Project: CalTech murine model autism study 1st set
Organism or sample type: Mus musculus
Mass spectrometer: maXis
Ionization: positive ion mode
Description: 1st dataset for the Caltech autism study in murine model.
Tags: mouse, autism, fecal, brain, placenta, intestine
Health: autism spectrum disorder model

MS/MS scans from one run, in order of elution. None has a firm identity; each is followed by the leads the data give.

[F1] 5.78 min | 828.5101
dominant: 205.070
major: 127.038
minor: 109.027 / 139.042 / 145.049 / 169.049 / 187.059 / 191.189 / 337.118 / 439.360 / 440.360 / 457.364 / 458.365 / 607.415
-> C43H74NO14+; most likely C43H70O14 as [M+NH4]+. No structure assigned.
Peaks:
205.070 C8H13O6+
169.049 C8H9O4+
145.049 C6H9O4+
127.038 C6H7O3+

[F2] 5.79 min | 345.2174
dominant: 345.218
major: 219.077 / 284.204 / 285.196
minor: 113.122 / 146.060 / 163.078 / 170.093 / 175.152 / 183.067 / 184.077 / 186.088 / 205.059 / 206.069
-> Neutral losses: C2H4O2 to 285.196.

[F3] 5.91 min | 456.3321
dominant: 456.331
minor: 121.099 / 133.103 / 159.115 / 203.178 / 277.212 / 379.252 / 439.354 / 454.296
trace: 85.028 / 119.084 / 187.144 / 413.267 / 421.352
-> Fragments with one fitting formula: 85.028 C4H5O2+.

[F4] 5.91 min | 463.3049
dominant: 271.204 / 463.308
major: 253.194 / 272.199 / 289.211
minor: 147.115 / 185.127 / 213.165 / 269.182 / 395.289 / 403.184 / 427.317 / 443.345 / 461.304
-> Unknown.

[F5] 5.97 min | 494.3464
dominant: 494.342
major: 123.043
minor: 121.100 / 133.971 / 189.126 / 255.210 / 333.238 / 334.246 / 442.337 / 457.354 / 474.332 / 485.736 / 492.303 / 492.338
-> Fragments with one fitting formula: 121.100 C9H13+.

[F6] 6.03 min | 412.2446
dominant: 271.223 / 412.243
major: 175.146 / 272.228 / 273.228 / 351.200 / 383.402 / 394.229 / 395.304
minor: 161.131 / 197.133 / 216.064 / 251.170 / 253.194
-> Ion formula C18H39NO7P+; adduct and structure open.

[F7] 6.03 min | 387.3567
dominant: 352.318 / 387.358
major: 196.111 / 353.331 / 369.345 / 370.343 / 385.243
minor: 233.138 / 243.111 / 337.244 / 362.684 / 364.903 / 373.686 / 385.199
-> Neutral losses: H2O to 369.345, H2O + NH3 to 352.318.

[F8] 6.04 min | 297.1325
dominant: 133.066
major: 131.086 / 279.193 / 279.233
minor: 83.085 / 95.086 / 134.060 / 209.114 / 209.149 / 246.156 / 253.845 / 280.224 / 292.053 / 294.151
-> Ion formula probably C15H21O6+. Possibly formed in the source. Much of the strong signal is not assigned to this ion.

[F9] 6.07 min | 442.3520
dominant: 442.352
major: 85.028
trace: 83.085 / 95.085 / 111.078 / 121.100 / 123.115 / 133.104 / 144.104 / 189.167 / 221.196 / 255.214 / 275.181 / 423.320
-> Ion formula probably C25H48NO5+.
Peaks:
442.352 C25H48NO5+ (precursor)
121.100 C9H13+
95.085 C7H11+
85.028 C4H5O2+
83.085 C6H11+

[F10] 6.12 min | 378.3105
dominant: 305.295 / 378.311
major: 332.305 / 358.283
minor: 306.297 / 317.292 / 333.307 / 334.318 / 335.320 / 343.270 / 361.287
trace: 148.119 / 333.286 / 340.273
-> Neutral losses: CH2O2 to 332.305. Ranked ion formulas (unconfirmed): C22H40N3O2+ (45% of fragment height). Top candidate: [M+H]+ of C22H39N3O2. Assuming C22H40N3O2+: main product ions: 332.305 C21H38N3+, 305.295 C20H37N2+.

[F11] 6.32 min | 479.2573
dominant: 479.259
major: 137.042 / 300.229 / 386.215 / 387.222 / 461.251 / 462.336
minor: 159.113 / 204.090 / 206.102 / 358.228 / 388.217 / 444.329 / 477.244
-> Fragments with one fitting formula: 159.113 C7H15N2O2+.

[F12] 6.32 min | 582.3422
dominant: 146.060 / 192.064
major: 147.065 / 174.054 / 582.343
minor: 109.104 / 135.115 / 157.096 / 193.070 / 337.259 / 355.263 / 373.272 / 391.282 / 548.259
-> Ranked ion formulas (unconfirmed): C34H48NO7+ (73% of fragment height). Assuming C34H48NO7+: fragments: 391.282 C24H39O4+, 373.272 C24H37O3+, 355.263 C24H35O2+, 192.064 C10H10NO3+, 174.054 C10H8NO2+, 146.060 C9H8NO+.

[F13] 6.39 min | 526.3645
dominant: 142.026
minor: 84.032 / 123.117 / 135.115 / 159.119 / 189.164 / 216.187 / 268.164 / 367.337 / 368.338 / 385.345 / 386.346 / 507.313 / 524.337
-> Neutral losses: C2H8NO4P to 385.345. Fragments with one fitting formula: 123.117 C9H15+.

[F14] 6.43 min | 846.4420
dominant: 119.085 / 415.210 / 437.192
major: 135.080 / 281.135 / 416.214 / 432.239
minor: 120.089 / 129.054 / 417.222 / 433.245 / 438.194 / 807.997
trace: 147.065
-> Fragments with one fitting formula: 135.080 C9H11O+, 119.085 C9H11+.

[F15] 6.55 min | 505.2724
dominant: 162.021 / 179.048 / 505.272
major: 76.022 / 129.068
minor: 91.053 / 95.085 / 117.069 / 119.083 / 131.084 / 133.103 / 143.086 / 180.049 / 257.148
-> Fragments with one fitting formula: 95.085 C7H11+, 91.053 C7H7+.
